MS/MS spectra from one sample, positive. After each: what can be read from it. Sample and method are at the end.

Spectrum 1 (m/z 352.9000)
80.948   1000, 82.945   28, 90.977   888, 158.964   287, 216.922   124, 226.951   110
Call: Reads as inorganic or metal-containing ion. (p = 0.80). It comes off at 7.1 min.

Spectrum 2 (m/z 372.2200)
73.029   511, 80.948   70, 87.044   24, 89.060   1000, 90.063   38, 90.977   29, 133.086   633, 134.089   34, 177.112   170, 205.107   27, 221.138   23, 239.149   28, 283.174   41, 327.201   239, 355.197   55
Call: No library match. Tentative formulas, best first: C19H34NO4S+ (score 0.66, explains 59%). Fragments with one fitting formula: 89.060 C4H9O2+, 73.029 C3H5O2+. It comes off at 7.2 min.

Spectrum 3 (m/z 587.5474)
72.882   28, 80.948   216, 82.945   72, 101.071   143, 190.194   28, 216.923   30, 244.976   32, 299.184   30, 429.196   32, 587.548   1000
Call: Best ion formula, uncertain: C36H72N2NaO2+. Another ion of the same compound would help confirm this. It comes off at 7.1 min.

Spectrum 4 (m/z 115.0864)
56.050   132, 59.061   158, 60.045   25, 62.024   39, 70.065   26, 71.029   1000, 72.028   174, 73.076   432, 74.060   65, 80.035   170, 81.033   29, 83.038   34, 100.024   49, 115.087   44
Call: Likely formula C5H10N2O ([M+H]+, ion C5H11N2O+). Some main peaks are unassigned, so the spectrum may be mixed. It comes off at 7.2 min.

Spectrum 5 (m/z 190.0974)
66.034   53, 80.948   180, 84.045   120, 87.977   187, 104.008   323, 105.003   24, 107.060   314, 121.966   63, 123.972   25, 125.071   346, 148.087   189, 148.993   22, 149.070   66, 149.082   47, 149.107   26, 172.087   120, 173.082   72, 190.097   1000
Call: Best ion formula, uncertain: C10H12N3O+. (p = 0.66). It comes off at 7.4 min.
Possible structures for C10H11N3O [M+H]+ (probability): Cc1cc(C)n2c(=O)cc(C)nc2n1 (in silico) 0.11; something else 0.89
Peak assignments: 190.097 C10H12N3O+ precursor; 172.087 C10H10N3+; 148.087 C8H10N3+; 125.071 C6H9N2O+; 107.060 C6H7N2+; 84.045 C4H6NO+; 66.034 C4H4N+

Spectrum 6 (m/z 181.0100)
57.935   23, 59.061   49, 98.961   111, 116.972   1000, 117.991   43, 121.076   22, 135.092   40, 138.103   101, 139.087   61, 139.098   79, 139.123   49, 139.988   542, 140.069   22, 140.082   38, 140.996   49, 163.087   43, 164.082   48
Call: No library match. No confident formula. It comes off at 7.4 min.

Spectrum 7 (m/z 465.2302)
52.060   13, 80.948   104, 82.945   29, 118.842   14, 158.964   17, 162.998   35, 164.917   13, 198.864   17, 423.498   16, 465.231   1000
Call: Ion formula C19H38NaO11+; adduct and structure open. Another ion of the same compound would help confirm this. It comes off at 7.2 min.

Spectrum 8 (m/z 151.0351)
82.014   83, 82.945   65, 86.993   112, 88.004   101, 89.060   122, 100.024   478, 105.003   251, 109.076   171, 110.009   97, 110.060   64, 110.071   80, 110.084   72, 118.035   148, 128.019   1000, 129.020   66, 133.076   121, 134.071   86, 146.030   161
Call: Probably not a sample metabolite as such: magnesium adduct ion, MgC5H7N2O2+. (p = 0.81). It comes off at 7.2 min.

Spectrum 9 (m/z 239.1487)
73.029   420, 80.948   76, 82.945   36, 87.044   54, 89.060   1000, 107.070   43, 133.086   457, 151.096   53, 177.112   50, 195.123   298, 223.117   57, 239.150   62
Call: [M+H]+ of C10H22O6, probably pentaethylene glycol, OCCOCCOCCOCCOCCO. (p = 0.88). It comes off at 7.3 min.
Possible structures for C10H22O6 [M+H]+ (probability): pentaethylene glycol, OCCOCCOCCOCCOCCO 0.88; something else 0.12
Peak assignments: 239.150 C10H23O6+ precursor; 223.117 C9H19O6+; 195.123 C8H19O5+; 177.112 C8H17O4+; 151.096 C6H15O4+; 107.070 C4H11O3+; 89.060 C4H9O2+; 87.044 C4H7O2+; 73.029 C3H5O2+

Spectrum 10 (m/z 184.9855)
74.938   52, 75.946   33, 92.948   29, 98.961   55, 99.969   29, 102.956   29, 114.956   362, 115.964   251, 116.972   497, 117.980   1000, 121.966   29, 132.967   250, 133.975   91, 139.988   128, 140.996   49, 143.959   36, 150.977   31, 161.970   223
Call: Reads as inorganic or metal-containing ion. (p = 0.80). It comes off at 7.1 min.

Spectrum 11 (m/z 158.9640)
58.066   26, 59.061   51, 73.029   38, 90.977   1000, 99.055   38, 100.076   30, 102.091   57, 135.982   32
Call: Reads as inorganic or metal-containing ion. (p = 0.80). It comes off at 7.2 min.

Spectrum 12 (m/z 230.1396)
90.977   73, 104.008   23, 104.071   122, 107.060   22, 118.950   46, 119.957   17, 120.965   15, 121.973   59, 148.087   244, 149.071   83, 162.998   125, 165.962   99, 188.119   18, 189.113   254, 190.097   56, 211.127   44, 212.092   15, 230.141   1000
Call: Best ion formula, uncertain: C12H16N5+. This scan alone may not settle the call. It comes off at 7.3 min.

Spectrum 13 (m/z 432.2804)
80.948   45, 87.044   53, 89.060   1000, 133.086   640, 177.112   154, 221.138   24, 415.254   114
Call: [M+NH4]+ of C18H38O10, probably Nonaethylene glycol, OCCOCCOCCOCCOCCOCCOCCOCCOCCO. (p = 0.88). It comes off at 7.4 min.
Possible structures for C18H38O10 [M+NH4]+ (probability): Nonaethylene glycol, OCCOCCOCCOCCOCCOCCOCCOCCOCCO 0.88; something else 0.12
Peak assignments: 415.254 C18H39O10+; 177.112 C8H17O4+; 89.060 C4H9O2+; 87.044 C4H7O2+

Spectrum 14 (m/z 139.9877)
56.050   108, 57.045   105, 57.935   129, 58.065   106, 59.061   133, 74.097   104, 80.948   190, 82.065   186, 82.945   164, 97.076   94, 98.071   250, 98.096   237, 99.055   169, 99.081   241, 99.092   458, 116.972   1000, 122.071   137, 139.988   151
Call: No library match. No confident formula. It comes off at 7.2 min.

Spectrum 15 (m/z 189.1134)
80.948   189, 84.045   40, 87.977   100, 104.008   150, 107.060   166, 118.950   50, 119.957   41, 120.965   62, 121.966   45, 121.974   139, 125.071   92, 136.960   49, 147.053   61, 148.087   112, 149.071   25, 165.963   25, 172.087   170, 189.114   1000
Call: Best ion formula, uncertain: C10H13N4+. It comes off at 7.4 min.

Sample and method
Source given for the study: environmental samples
Instrument: Q Exactive
Preparation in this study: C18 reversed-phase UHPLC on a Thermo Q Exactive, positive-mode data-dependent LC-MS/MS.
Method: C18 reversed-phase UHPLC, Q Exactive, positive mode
Dataset: EMP 500 Metabolomics
Tags: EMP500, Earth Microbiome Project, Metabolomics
